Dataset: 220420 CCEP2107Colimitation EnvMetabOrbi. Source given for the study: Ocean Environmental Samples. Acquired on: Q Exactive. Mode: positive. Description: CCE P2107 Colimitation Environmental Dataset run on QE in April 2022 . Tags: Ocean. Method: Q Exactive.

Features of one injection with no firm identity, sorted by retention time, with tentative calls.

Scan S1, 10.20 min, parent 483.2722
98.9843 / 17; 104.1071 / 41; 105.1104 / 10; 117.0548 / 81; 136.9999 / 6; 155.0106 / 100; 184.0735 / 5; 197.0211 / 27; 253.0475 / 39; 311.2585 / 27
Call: Likely the lipid LPG 16:1 (C22H43O9P, [M+H]+). Confidence 0.77.
Peaks:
98.9843 = H4O4P+
117.0548 = C5H9O3+
136.9999 = C3H6O4P+
155.0106 = C3H8O5P+
197.0211 = C5H10O6P+
253.0475 = C8H14O7P+
311.2585 = C19H35O3+

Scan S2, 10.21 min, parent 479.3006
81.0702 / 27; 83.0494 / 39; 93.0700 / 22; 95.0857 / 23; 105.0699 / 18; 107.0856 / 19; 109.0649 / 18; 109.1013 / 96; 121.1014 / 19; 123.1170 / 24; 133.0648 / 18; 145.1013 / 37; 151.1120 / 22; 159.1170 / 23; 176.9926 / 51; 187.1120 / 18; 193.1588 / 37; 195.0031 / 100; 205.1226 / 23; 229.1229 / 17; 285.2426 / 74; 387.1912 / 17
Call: Ion formula C27H43O7+; adduct and structure open. Confidence 0.97.
Peaks:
81.0702 = C6H9+
83.0494 = C5H7O+
93.0700 = C7H9+
95.0857 = C7H11+
105.0699 = C8H9+
107.0856 = C8H11+
109.0649 = C7H9O+
109.1013 = C8H13+
121.1014 = C9H13+
123.1170 = C9H15+
133.0648 = C9H9O+
145.1013 = C11H13+
151.1120 = C10H15O+
159.1170 = C12H15+
187.1120 = C13H15O+
193.1588 = C13H21O+
205.1226 = C13H17O2+
229.1229 = C15H17O2+
285.2426 = C17H33O3+

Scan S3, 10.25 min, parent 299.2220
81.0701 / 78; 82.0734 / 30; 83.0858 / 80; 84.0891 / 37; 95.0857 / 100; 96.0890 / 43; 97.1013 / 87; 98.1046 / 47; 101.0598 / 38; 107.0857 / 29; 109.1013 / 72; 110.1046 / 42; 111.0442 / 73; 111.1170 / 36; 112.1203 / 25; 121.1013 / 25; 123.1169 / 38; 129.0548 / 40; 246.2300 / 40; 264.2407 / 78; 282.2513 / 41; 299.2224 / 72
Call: Likely formula C17H30O4 ([M+H]+, ion C17H31O4+). Confidence 0.86.
Peaks:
81.0701 = C6H9+
83.0858 = C6H11+
95.0857 = C7H11+
97.1013 = C7H13+
101.0598 = C5H9O2+
107.0857 = C8H11+
109.1013 = C8H13+
111.0442 = C6H7O2+
111.1170 = C8H15+
121.1013 = C9H13+
123.1169 = C9H15+
129.0548 = C6H9O3+
299.2224 = precursor

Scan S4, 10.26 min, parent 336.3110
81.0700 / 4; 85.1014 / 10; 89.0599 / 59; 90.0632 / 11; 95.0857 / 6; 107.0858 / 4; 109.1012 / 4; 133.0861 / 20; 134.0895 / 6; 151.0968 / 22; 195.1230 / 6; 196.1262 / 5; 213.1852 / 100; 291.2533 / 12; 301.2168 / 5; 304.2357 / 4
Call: Ion formula C18H42NO4+; adduct and structure open. Confidence 1.00.
Peaks:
81.0700 = C6H9+
85.1014 = C6H13+
95.0857 = C7H11+
107.0858 = C8H11+
109.1012 = C8H13+
151.0968 = C6H15O4+
291.2533 = C16H35O4+ (C2H7N lost)

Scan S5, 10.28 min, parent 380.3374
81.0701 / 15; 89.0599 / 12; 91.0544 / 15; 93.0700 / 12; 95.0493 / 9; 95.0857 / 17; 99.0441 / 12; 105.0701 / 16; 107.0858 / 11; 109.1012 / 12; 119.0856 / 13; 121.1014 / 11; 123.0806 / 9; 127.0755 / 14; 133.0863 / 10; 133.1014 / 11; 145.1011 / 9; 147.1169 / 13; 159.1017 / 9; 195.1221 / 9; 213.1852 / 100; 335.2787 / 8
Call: Ion formula C20H46NO5+; adduct and structure open. Confidence 0.91.
Peaks:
81.0701 = C6H9+
91.0544 = C7H7+
93.0700 = C7H9+
95.0493 = C6H7O+
95.0857 = C7H11+
99.0441 = C5H7O2+
105.0701 = C8H9+
107.0858 = C8H11+
109.1012 = C8H13+
119.0856 = C9H11+
121.1014 = C9H13+
123.0806 = C8H11O+
127.0755 = C7H11O2+
133.1014 = C10H13+
145.1011 = C11H13+
147.1169 = C11H15+
159.1017 = C8H15O3+
195.1221 = C8H19O5+
335.2787 = C18H39O5+ (C2H7N lost)

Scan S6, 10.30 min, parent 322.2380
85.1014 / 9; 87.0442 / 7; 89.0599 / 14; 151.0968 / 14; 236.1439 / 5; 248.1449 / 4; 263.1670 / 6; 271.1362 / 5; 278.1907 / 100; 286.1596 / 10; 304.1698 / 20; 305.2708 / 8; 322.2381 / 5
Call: Likely formula C19H28O3 ([M+NH4]+, ion C19H32NO3+). Some main peaks are unassigned, so the spectrum may be mixed.

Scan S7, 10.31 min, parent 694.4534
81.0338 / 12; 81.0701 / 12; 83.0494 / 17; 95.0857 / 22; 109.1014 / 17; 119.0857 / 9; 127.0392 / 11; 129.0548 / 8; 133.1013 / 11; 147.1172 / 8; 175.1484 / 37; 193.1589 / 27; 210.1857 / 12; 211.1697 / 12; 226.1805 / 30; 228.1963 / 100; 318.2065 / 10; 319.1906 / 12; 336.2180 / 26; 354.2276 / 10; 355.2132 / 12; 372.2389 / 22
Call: Best ion formula, uncertain: C38H64NO10+. Confidence 0.51.
Peaks:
81.0338 = C5H5O+
81.0701 = C6H9+
83.0494 = C5H7O+
95.0857 = C7H11+
109.1014 = C8H13+
119.0857 = C9H11+
127.0392 = C6H7O3+
129.0548 = C6H9O3+
133.1013 = C10H13+
147.1172 = C11H15+
175.1484 = C13H19+
193.1589 = C13H21O+
210.1857 = C13H24NO+
211.1697 = C13H23O2+
226.1805 = C13H24NO2+
228.1963 = C13H26NO2+
318.2065 = C19H28NO3+
319.1906 = C19H27O4+
336.2180 = C19H30NO4+
354.2276 = C19H32NO5+
372.2389 = C19H34NO6+

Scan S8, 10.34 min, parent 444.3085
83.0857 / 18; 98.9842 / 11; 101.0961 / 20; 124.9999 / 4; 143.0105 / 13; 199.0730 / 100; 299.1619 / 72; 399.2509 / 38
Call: Likely formula C20H43O7P ([M+NH4]+, ion C20H47NO7P+). Confidence 0.85.
Peaks:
83.0857 = C6H11+
98.9842 = H4O4P+
101.0961 = C6H13O+
124.9999 = C2H6O4P+
143.0105 = C2H8O5P+
199.0730 = C6H16O5P+
299.1619 = C12H28O6P+
399.2509 = C18H40O7P+ (C2H7N lost)
Structure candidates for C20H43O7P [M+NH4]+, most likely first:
CCCCCCOCCOP(=O)(OCCOCCCC)OCCOCCCC (in silico) (0.10)
none of these (0.90)

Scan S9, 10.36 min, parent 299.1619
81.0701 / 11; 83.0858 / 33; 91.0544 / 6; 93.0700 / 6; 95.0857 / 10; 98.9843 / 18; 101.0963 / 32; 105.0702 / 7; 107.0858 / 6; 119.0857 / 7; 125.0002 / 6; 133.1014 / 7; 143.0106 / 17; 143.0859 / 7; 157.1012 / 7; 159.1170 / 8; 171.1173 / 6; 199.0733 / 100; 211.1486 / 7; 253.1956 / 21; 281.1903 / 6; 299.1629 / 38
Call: [M+H]+ of C12H27O6P; probably Bis(2-butoxyethyl) hydrogen phosphate, CCCCOCCOP(=O)(O)OCCOCCCC or a near isomer. Likely class: Organic phosphoric acids and derivatives. Confidence 0.82.
Peaks:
81.0701 = C6H9+
83.0858 = C6H11+
91.0544 = C7H7+
93.0700 = C7H9+
95.0857 = C7H11+
98.9843 = H4O4P+
101.0963 = C6H13O+
105.0702 = C8H9+
107.0858 = C8H11+
119.0857 = C9H11+
125.0002 = C2H6O4P+
133.1014 = C10H13+
143.0106 = C2H8O5P+
143.0859 = C11H11+
157.1012 = C12H13+
159.1170 = C12H15+
199.0733 = C6H16O5P+
299.1629 = precursor
Structure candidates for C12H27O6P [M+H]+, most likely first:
Bis(2-butoxyethyl) hydrogen phosphate, CCCCOCCOP(=O)(O)OCCOCCCC (0.31)
none of these (0.69)

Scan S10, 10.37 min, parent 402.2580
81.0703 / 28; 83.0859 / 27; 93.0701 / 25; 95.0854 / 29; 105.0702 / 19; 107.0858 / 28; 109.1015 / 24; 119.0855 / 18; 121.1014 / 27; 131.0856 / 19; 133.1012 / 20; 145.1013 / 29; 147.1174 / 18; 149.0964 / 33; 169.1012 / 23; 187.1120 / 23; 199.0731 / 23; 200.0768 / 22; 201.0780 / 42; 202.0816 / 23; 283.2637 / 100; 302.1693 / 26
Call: Low-mass fragments fit 169.1012 C13H13+, 149.0964 C10H13O+, 147.1174 C11H15+, 145.1013 C11H13+, 133.1012 C10H13+, 131.0856 C10H11+, 121.1014 C9H13+, 119.0855 C9H11+, 109.1015 C8H13+, 107.0858 C8H11+, 105.0702 C8H9+, 95.0854 C7H11+, 93.0701 C7H9+, 83.0859 C6H11+, 81.0703 C6H9+.

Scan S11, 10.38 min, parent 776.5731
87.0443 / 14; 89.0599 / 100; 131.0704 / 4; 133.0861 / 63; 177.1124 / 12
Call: Best ion formula, uncertain: C38H82NO14+. Likely class: Organooxygen compounds. Confidence 0.50.
Peaks:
87.0443 = C4H7O2+
89.0599 = C4H9O2+
131.0704 = C6H11O3+
133.0861 = C6H13O3+
177.1124 = C8H17O4+
Structure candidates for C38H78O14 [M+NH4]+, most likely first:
CCCCCCCCCCCCOCCOCCOCCOCCOCCOCCOCCOCCOCCOCCOCCOCCOCCO (0.42)
none of these (0.58)

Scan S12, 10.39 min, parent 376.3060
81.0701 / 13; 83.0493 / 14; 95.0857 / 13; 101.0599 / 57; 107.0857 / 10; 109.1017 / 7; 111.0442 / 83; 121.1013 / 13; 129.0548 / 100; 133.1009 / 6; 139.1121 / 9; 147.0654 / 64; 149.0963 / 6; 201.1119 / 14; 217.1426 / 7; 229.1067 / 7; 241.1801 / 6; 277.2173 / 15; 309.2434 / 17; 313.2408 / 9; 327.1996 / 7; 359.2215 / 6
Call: Tentatively 6-O-(2-methoxyethyl) 1-O-undecyl hexanedioate, CCCCCCCCCCCOC(=O)CCCCC(=O)OCCOC or a related isomer (C20H38O5, [M+NH4]+). Likely class: Fatty Acyls. Confidence 0.51.
Peaks:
81.0701 = C6H9+
83.0493 = C5H7O+
95.0857 = C7H11+
101.0599 = C5H9O2+
107.0857 = C8H11+
109.1017 = C8H13+
111.0442 = C6H7O2+
121.1013 = C9H13+
129.0548 = C6H9O3+
133.1009 = C10H13+
139.1121 = C9H15O+
147.0654 = C6H11O4+
149.0963 = C10H13O+
201.1119 = C10H17O4+
277.2173 = C18H29O2+ (C2H13NO3 lost)
309.2434 = C19H33O3+ (CH9NO2 lost)

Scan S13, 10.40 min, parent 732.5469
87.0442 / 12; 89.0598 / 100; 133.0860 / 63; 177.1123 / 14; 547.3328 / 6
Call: Tentatively CCCCCCCCCCCCOCCOCCOCCOCCOCCOCCOCCOCCOCCOCCOCCOCCO or a related isomer (C36H74O13, [M+NH4]+). Likely class: Organooxygen compounds. Confidence 0.53.
Peaks:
87.0442 = C4H7O2+
89.0598 = C4H9O2+
133.0860 = C6H13O3+
177.1123 = C8H17O4+
547.3328 = C24H51O13+
Structure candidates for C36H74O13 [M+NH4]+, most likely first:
CCCCCCCCCCCCOCCOCCOCCOCCOCCOCCOCCOCCOCCOCCOCCOCCO (0.53)
none of these (0.47)

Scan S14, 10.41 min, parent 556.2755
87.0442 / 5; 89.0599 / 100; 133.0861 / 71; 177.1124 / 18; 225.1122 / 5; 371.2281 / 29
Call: Likely formula C27H38O11 ([M+NH4]+, ion C27H42NO11+). Likely class: Carboxylic acids and derivatives. A better scan would help confirm this. Confidence 0.91.
Peaks:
87.0442 = C4H7O2+
89.0599 = C4H9O2+
133.0861 = C6H13O3+
177.1124 = C8H17O4+
225.1122 = C12H17O4+
371.2281 = C16H35O9+
Structure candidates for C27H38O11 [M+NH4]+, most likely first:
C=CC(=O)OCC(CC)(COCCC(=O)OCC(CC)(COC(=O)C=C)COC(=O)C=C)COC(=O)C=C (0.15)
none of these (0.85)

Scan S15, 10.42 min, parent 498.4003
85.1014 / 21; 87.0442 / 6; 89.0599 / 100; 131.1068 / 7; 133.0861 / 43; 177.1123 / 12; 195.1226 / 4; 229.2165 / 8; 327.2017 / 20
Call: Tentatively CCCCCCCCCCCOCCOCCOCCOCCOCCOCCOCCO or a related isomer (C25H52O8, [M+NH4]+). Likely class: Organooxygen compounds. Confidence 0.50.
Peaks:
85.1014 = C6H13+
87.0442 = C4H7O2+
89.0599 = C4H9O2+
131.1068 = C7H15O2+
133.0861 = C6H13O3+
177.1123 = C8H17O4+
195.1226 = C8H19O5+
229.2165 = C14H29O2+
327.2017 = C14H31O8+

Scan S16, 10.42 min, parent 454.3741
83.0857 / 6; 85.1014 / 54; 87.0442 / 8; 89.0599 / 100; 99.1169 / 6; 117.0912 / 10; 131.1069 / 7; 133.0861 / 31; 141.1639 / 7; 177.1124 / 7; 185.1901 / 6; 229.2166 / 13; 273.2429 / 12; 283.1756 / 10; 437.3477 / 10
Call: Tentatively CCCCCCCCCCCOCCOCCOCCOCCOCCOCCO or a related isomer (C23H48O7, [M+NH4]+). Likely class: Organooxygen compounds. Confidence 0.51.
Peaks:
83.0857 = C6H11+
85.1014 = C6H13+
87.0442 = C4H7O2+
89.0599 = C4H9O2+
99.1169 = C7H15+
117.0912 = C6H13O2+
131.1069 = C7H15O2+
133.0861 = C6H13O3+
141.1639 = C10H21+
177.1124 = C8H17O4+
185.1901 = C12H25O+
229.2166 = C14H29O2+
283.1756 = C12H27O7+
437.3477 = C23H49O7+ (NH3 lost)

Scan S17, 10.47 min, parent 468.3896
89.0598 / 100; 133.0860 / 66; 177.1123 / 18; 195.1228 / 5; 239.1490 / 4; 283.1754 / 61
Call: Likely formula C24H50O7 ([M+NH4]+, ion C24H54NO7+). Likely class: Organooxygen compounds. Confidence 0.84.
Peaks:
195.1228 = C8H19O5+
239.1490 = C10H23O6+
283.1754 = C12H27O7+
Structure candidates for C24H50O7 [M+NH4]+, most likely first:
Hexaethylene glycol monododecyl ether, CCCCCCCCCCCCOCCOCCOCCOCCOCCOCCO (0.29)
CCCCCCCCCCC(C)OCCOCCOCCOCCOCCOCCO (in silico) (0.05)
none of these (0.66)

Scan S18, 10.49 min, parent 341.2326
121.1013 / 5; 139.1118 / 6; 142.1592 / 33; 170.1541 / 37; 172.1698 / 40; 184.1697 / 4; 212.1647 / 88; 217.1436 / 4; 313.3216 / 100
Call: Best ion formula, uncertain: C19H33O5+. A better scan would help confirm this. Some main peaks are unassigned, so the spectrum may be mixed.

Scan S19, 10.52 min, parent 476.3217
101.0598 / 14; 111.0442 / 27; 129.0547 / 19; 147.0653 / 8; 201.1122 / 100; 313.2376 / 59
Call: Tentatively 9-[6-(8-carboxyoctoxy)-6-oxohexanoyl]oxynonanoic acid, O=C(O)CCCCCCCCOC(=O)CCCCC(=O)OCCCCCCCCC(=O)O or a related isomer (C24H42O8, [M+NH4]+). Confidence 0.52.
Peaks:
101.0598 = C5H9O2+
111.0442 = C6H7O2+
129.0547 = C6H9O3+
147.0653 = C6H11O4+
201.1122 = C10H17O4+
313.2376 = C18H33O4+

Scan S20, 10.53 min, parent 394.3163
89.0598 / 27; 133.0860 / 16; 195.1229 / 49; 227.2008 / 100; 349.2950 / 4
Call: Likely formula C20H40O6 ([M+NH4]+, ion C20H44NO6+). Some main peaks are unassigned, so the spectrum may be mixed.

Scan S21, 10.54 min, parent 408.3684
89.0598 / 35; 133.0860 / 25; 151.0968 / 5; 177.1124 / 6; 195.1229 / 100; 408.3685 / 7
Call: Likely formula C22H46O5 ([M+NH4]+, ion C22H50NO5+). Likely class: Organooxygen compounds. Confidence 0.84.
Peaks:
151.0968 = C6H15O4+
195.1229 = C8H19O5+
408.3685 = precursor
Structure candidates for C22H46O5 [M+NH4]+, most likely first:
2-[2-[2-(2-tetradecoxyethoxy)ethoxy]ethoxy]ethanol, CCCCCCCCCCCCCCOCCOCCOCCOCCO (0.30)
CCCCCCCCCCCCC(C)OCCOCCOCCOCCO (in silico) (0.03)
none of these (0.67)

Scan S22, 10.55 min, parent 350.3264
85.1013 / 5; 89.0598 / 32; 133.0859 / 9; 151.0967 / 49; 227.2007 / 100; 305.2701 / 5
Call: Likely formula C19H40O4 ([M+NH4]+, ion C19H44NO4+). Some main peaks are unassigned, so the spectrum may be mixed.
